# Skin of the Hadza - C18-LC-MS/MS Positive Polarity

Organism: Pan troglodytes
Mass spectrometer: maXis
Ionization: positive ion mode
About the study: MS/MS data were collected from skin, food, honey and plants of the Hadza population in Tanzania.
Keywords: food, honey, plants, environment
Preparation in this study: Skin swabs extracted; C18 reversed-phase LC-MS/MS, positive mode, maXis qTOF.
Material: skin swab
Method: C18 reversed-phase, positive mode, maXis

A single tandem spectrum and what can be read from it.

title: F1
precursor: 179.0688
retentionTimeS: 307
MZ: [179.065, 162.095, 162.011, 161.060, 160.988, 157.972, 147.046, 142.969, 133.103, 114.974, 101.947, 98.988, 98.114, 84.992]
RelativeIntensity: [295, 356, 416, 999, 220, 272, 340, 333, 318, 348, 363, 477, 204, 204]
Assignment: Ion formula probably C8H12NaO3+. This spectrum alone may not be enough to confirm it. Some main peaks are unassigned, so the spectrum may be mixed.
